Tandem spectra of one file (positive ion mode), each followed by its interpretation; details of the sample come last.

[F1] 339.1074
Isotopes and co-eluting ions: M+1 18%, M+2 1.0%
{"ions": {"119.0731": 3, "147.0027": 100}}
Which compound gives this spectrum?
Reads as siloxane background ion. This scan alone may not settle the call. (p = 0.93). It comes off at 1120 s. Collision energy 35.

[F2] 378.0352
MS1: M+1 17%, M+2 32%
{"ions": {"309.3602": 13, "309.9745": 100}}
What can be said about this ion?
Reads as inorganic or metal-containing ion. This scan alone may not settle the call. (p = 0.78). It comes off at 1146 s. Collision energy 35.

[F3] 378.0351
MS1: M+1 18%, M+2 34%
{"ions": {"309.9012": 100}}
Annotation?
Reads as inorganic or metal-containing ion. This scan alone may not settle the call. (p = 0.78). It comes off at 1196 s. Collision energy 35.

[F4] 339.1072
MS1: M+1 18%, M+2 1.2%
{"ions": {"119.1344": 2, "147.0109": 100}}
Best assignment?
Reads as siloxane background ion. This scan alone may not settle the call. (p = 0.93). It comes off at 1116 s. Collision energy 35.

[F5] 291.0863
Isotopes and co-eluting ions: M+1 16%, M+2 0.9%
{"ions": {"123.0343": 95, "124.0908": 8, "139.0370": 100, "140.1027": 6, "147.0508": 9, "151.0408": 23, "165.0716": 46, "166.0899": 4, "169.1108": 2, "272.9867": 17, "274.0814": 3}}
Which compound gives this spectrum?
Ion formula probably C15H15O6+. This scan alone may not settle the call. Much of the strong signal is not assigned to this ion. It comes off at 1145 s. Collision energy 35.

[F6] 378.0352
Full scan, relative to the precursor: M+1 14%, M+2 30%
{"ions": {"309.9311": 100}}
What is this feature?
Reads as inorganic or metal-containing ion. This scan alone may not settle the call. (p = 0.78). It comes off at 1144 s. Collision energy 35.

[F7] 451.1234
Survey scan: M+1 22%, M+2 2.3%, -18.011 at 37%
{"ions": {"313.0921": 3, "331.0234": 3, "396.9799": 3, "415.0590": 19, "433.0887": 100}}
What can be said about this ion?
Ion formula probably C21H23O11+. This scan alone may not settle the call. Much of the strong signal is not assigned to this ion. It comes off at 1202 s. Collision energy 35.

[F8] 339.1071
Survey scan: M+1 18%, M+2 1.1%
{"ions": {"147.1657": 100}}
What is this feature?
Reads as siloxane background ion. This scan alone may not settle the call. (p = 0.93). It comes off at 1112 s. Collision energy 35.

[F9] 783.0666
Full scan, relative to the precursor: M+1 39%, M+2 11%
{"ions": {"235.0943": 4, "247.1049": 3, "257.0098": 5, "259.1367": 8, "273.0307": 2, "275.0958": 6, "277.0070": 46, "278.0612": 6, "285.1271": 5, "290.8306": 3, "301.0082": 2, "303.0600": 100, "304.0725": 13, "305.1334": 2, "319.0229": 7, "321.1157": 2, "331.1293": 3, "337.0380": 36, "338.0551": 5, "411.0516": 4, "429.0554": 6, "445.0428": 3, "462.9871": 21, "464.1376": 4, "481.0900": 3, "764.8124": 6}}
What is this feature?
Ion formula probably C34H23O22+. This scan alone may not settle the call. Much of the strong signal is not assigned to this ion. It comes off at 1169 s. Collision energy 35.

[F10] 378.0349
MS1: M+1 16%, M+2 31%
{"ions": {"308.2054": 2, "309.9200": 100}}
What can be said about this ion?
Reads as inorganic or metal-containing ion. This scan alone may not settle the call. (p = 0.78). It comes off at 1192 s. Collision energy 35.

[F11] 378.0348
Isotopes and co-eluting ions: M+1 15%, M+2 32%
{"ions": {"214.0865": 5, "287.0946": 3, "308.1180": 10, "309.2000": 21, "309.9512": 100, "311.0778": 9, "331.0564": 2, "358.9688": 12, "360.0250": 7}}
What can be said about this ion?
Reads as inorganic or metal-containing ion. This scan alone may not settle the call. (p = 0.78). It comes off at 1121 s. Collision energy 35.

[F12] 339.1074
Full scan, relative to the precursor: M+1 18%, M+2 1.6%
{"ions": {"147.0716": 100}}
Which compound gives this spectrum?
Reads as siloxane background ion. This scan alone may not settle the call. (p = 0.93). It comes off at 1118 s. Collision energy 35.

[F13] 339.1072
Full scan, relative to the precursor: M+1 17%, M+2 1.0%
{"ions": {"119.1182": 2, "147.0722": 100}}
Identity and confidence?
Reads as siloxane background ion. This scan alone may not settle the call. (p = 0.93). It comes off at 1114 s. Collision energy 35.

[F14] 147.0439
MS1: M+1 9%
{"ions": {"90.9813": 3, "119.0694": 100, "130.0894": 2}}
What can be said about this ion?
Ion formula probably C9H7O2+. This scan alone may not settle the call. Much of the strong signal is not assigned to this ion. It comes off at 1113 s. Collision energy 35.

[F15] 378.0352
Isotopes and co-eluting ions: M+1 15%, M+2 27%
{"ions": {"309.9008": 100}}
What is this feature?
Reads as inorganic or metal-containing ion. This scan alone may not settle the call. (p = 0.78). It comes off at 1199 s. Collision energy 35.

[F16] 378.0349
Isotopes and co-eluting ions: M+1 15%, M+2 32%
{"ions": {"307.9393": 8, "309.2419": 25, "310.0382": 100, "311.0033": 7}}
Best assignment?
Reads as inorganic or metal-containing ion. This scan alone may not settle the call. (p = 0.78). It comes off at 1189 s. Collision energy 35.

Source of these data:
Listed for the study as a whole: Jatropha curcas, blank sample
Instrument: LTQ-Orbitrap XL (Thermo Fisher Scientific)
Sample metadata: organism: Jatropha curcas; tissue: fruit; dev stage: stage 1 (female flower-buds); isolate: KDRI2022_SE15_JC0001
Study: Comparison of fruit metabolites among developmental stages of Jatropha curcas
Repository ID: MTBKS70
